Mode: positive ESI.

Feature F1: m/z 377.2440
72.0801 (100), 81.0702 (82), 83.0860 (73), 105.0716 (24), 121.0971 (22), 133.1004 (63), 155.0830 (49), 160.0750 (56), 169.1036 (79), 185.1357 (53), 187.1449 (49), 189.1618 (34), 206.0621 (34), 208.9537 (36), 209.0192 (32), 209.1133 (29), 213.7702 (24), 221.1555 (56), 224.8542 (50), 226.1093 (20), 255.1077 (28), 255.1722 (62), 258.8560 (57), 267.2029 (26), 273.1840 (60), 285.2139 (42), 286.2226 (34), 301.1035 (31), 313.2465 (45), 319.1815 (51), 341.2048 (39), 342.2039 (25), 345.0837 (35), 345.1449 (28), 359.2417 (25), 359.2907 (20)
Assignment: Small ions: 133.1004 C10H13+, 121.0971 C4H13N2O2+, 83.0860 C6H11+, 81.0702 C6H9+, 72.0801 C4H10N+. No confident formula. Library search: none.

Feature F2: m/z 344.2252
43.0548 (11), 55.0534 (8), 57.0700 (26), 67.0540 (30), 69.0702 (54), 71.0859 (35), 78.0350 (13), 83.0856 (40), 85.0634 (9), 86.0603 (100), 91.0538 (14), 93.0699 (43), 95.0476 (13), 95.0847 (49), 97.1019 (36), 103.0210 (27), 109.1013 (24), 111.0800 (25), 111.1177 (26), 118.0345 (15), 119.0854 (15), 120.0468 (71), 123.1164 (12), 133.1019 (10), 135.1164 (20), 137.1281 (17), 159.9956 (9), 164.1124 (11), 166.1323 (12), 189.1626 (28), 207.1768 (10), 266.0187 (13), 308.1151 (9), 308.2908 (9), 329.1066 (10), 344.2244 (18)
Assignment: Likely formula C18H33NO3S ([M+H]+, ion C18H34NO3S+). This scan alone may not settle the call.
Annotated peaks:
- m/z 43.0548 C3H7+
- m/z 55.0534 C4H7+
- m/z 57.0700 C4H9+
- m/z 67.0540 C5H7+
- m/z 69.0702 C5H9+
- m/z 71.0859 C5H11+
- m/z 83.0856 C6H11+
- m/z 86.0603 C4H8NO+
- m/z 91.0538 C7H7+
- m/z 93.0699 C7H9+
- m/z 95.0847 C7H11+
- m/z 97.1019 C7H13+
- m/z 103.0210 C4H7OS+
- m/z 109.1013 C8H13+
- m/z 111.0800 C7H11O+
- m/z 119.0854 C9H11+
- m/z 120.0468 C4H10NOS+
- m/z 123.1164 C9H15+
- m/z 133.1019 C10H13+
- m/z 135.1164 C10H15+
- m/z 189.1626 C14H21+ (loss of C4H13NO3S)
- m/z 344.2244 C18H34NO3S+ precursor

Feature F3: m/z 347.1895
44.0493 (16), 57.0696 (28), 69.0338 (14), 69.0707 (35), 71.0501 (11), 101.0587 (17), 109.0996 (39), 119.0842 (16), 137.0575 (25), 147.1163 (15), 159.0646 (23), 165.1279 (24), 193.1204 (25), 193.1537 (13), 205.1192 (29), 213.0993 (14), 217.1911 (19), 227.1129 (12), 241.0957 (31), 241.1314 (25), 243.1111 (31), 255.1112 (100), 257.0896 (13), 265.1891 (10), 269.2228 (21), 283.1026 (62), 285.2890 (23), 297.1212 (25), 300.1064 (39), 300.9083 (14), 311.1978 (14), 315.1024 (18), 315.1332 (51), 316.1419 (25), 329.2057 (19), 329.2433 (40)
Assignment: Small ions: 165.1279 C11H17O+, 147.1163 C11H15+, 69.0338 C4H5O+, 57.0696 C4H9+, 44.0493 C2H6N+. No confident formula. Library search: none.

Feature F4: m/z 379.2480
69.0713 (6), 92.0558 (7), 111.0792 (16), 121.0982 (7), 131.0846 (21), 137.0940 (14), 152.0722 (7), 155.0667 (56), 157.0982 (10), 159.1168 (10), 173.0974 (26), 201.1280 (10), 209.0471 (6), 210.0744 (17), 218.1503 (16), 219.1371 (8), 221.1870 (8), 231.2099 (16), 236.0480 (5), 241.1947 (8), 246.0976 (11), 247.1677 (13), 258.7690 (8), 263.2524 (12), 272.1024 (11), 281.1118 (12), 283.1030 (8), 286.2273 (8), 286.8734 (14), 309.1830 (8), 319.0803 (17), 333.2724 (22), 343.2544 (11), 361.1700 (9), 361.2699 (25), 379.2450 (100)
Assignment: Small ions: 159.1168 C12H15+, 131.0846 C10H11+. No confident formula. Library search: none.

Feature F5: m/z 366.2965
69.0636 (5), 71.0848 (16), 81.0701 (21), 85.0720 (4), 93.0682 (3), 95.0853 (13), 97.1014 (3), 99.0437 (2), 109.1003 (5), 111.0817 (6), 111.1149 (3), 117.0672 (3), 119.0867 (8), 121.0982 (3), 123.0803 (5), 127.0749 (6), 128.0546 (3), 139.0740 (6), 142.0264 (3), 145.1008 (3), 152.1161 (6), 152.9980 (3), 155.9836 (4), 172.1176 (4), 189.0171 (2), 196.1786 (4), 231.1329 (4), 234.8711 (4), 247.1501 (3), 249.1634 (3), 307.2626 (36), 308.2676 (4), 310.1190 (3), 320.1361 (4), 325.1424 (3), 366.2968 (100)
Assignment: Small ions: 145.1008 C11H13+, 123.0803 C8H11O+, 109.1003 C8H13+, 97.1014 C7H13+, 95.0853 C7H11+, 81.0701 C6H9+, 71.0848 C5H11+. No confident formula. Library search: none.

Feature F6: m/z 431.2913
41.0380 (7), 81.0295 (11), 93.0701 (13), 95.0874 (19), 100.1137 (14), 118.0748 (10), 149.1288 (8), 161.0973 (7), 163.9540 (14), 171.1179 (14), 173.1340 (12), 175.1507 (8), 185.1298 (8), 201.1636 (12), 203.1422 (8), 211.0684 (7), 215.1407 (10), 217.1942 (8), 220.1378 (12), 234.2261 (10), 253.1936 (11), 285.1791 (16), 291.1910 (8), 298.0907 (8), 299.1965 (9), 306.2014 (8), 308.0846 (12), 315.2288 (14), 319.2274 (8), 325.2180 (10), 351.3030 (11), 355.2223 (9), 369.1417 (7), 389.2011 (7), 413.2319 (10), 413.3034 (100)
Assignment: Small ions: 93.0701 C7H9+, 41.0380 C3H5+. No confident formula. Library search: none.

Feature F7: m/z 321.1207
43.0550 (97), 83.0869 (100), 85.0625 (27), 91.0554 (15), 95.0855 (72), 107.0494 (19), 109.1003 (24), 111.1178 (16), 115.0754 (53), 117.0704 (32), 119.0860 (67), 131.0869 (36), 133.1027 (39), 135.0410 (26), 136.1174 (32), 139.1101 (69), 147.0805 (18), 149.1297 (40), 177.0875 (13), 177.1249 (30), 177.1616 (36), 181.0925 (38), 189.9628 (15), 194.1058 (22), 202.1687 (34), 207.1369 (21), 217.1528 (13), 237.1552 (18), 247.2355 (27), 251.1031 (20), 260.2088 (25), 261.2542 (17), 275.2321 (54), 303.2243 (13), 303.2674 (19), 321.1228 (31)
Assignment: Small ions: 119.0860 C9H11+, 117.0704 C9H9+, 115.0754 C6H11O2+, 109.1003 C8H13+, 107.0494 C7H7O+, 95.0855 C7H11+, 43.0550 C3H7+. No confident formula. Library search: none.

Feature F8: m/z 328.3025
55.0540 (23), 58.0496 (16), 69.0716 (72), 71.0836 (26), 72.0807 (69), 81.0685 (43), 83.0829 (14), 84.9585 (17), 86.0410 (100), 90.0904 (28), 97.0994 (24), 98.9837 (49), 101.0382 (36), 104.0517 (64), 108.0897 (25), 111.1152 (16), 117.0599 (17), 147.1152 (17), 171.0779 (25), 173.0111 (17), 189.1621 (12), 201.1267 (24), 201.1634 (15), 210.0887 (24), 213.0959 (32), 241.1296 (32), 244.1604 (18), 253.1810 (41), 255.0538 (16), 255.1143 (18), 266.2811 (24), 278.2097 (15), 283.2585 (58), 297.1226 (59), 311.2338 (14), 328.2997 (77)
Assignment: Small ions: 101.0382 C8H5+, 90.0904 C4H12NO+, 72.0807 C4H10N+, 55.0540 C4H7+. No confident formula. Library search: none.

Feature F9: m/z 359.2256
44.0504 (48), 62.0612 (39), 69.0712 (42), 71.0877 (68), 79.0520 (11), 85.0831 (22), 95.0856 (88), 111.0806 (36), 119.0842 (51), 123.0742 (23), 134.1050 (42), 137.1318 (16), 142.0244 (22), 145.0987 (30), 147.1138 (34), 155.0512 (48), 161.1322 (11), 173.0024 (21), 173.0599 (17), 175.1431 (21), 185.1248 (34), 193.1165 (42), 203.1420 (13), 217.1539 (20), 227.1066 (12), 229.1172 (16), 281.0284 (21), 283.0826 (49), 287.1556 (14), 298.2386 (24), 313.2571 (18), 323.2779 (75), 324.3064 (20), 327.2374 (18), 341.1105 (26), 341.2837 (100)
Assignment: Small ions: 161.1322 C12H17+, 137.1318 C10H17+, 111.0806 C7H11O+, 95.0856 C7H11+. No confident formula. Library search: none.

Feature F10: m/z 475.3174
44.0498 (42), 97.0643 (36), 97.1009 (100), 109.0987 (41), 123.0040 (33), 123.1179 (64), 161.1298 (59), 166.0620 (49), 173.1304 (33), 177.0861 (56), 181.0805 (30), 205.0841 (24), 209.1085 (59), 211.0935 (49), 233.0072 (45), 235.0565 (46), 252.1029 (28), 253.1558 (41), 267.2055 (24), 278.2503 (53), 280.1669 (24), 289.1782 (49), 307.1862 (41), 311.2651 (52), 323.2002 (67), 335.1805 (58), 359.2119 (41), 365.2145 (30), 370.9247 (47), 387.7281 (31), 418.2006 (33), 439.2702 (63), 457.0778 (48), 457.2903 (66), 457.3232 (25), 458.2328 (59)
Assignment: Small ions: 97.1009 C7H13+, 44.0498 C2H6N+. No confident formula. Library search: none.

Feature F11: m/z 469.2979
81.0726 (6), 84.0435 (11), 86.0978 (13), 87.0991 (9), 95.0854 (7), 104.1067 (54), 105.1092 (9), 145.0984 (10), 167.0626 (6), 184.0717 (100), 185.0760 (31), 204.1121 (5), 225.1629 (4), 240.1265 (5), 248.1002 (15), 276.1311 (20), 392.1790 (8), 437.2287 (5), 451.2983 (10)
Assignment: Small ions: 104.1067 C5H14NO+, 95.0854 C7H11+, 84.0435 C4H6NO+. Commonly read as 104.1067 (choline), though other structures fit. No confident formula. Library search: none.

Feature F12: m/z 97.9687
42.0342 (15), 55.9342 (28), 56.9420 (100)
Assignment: Likely inorganic or metal-containing ion.

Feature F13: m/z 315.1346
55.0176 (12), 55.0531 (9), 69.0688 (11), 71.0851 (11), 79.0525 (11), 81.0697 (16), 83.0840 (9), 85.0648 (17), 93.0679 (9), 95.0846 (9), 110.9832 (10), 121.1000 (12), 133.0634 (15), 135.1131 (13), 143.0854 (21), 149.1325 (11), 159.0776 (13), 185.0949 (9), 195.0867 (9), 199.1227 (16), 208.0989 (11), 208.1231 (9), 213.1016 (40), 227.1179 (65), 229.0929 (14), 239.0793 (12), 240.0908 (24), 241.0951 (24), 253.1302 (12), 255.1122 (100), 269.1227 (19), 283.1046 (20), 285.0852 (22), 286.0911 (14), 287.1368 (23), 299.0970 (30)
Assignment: Small ions: 149.1325 C11H17+, 143.0854 C11H11+, 95.0846 C7H11+, 85.0648 C5H9O+, 81.0697 C6H9+, 71.0851 C5H11+, 55.0176 C3H3O+. No confident formula. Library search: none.

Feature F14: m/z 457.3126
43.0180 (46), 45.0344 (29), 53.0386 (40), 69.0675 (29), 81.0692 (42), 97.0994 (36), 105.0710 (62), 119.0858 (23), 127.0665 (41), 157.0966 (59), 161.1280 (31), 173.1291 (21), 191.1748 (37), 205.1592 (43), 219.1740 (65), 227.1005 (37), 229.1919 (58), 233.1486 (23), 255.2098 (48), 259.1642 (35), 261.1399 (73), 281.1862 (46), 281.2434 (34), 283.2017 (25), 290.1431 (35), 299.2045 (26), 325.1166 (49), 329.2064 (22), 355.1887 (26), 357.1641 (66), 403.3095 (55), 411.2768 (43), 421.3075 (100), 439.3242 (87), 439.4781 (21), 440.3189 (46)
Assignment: Small ions: 119.0858 C9H11+, 81.0692 C6H9+, 53.0386 C4H5+, 43.0180 C2H3O+. No confident formula. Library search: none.

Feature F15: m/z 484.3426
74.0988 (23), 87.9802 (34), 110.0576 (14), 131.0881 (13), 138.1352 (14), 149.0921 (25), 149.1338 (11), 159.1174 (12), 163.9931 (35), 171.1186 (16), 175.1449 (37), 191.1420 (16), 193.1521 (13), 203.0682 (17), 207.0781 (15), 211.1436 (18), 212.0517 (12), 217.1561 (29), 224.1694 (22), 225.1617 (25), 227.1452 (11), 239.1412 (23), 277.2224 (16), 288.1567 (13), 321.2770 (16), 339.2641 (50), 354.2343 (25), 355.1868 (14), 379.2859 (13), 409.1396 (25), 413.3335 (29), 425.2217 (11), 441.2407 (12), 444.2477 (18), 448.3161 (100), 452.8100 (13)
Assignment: Small ions: 159.1174 C12H15+, 149.0921 C5H13N2O3+. No confident formula. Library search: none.

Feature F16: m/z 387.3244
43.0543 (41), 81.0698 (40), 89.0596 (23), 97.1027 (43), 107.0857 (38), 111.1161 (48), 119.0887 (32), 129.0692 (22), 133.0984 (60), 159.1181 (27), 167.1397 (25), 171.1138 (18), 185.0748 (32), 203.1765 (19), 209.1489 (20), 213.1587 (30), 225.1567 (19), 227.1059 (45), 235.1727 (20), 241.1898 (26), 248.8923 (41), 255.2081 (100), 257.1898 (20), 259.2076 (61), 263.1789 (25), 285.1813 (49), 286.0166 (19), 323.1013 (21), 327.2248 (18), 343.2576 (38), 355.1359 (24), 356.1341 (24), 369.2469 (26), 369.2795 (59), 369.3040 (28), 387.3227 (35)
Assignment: Small ions: 129.0692 C10H9+, 111.1161 C8H15+, 107.0857 C8H11+, 89.0596 C4H9O2+, 81.0698 C6H9+, 43.0543 C3H7+. Commonly read as 89.0596 (polyethylene glycol unit), though other structures fit. No confident formula. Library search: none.

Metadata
Species: Homo sapiens
Mass spectrometer: 6545 Q-TOF LC/MS
Project: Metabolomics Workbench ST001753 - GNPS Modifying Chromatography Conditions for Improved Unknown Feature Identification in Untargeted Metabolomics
Tags: GNPS
